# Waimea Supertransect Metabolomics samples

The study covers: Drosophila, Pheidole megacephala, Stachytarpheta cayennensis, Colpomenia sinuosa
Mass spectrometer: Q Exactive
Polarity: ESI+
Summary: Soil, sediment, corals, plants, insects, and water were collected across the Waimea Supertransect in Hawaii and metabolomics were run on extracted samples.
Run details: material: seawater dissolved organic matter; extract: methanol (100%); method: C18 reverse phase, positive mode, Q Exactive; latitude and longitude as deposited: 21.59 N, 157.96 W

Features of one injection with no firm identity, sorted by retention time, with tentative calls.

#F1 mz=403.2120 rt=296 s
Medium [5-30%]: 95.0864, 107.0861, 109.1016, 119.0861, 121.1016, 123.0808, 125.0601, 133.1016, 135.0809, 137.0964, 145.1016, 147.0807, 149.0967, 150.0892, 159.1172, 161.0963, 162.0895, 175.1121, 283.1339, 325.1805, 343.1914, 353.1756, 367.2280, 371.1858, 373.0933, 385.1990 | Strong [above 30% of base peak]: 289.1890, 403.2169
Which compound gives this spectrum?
By mass alone: 159.1172 C12H15+, 145.1016 C11H13+, 133.1016 C10H13+, 121.1016 C9H13+, 119.0861 C9H11+, 109.1016 C8H13+, 107.0861 C8H11+, 95.0864 C7H11+.

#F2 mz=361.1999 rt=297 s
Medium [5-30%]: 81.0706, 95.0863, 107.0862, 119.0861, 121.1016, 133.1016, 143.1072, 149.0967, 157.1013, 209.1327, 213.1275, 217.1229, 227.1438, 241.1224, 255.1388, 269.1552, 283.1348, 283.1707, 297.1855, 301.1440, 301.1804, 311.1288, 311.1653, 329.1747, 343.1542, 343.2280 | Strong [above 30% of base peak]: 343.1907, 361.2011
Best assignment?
Best ion formula, uncertain: C21H29O5+. Estimated probability 0.71.
Assigned peaks: m/z 81.0706 C6H9+; m/z 95.0863 C7H11+; m/z 107.0862 C8H11+; m/z 119.0861 C9H11+; m/z 121.1016 C9H13+; m/z 133.1016 C10H13+; m/z 143.1072 C8H15O2+; m/z 149.0967 C10H13O+; m/z 157.1013 C12H13+; m/z 209.1327 C16H17+ (C5H12O5 lost); m/z 213.1275 C15H17O+ (C6H12O4 lost); m/z 217.1229 C14H17O2+ (C7H12O3 lost); m/z 227.1438 C16H19O+ (C5H10O4 lost); m/z 241.1224 C16H17O2+ (C5H12O3 lost); m/z 255.1388 C17H19O2+ (C4H10O3 lost); m/z 269.1552 C18H21O2+ (C3H8O3 lost); m/z 283.1348 C18H19O3+ (C3H10O2 lost); m/z 283.1707 C19H23O2+ (C2H6O3 lost); m/z 297.1855 C20H25O2+ (CH2O2 + H2O lost); m/z 301.1440 C18H21O4+ (C3H8O lost); m/z 301.1804 C19H25O3+ (C2H4O2 lost); m/z 311.1653 C20H23O3+ (CH6O2 lost); m/z 329.1747 C20H25O4+ (CH4O lost); m/z 343.1907 C21H27O4+ (H2O lost); m/z 361.2011 C21H29O5+ (precursor)

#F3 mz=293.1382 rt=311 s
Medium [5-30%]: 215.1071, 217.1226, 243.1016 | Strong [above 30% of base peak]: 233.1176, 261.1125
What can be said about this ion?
Best ion formula, uncertain: C16H21O5+. A better scan would help confirm this. Estimated probability 0.80.
Assigned peaks: m/z 215.1071 C14H15O2+ (C2H6O3 lost); m/z 217.1226 C14H17O2+ (C2H4O3 lost); m/z 233.1176 C14H17O3+ (C2H4O2 lost); m/z 243.1016 C15H15O3+ (CH6O2 lost); m/z 261.1125 C15H17O4+ (CH4O lost)
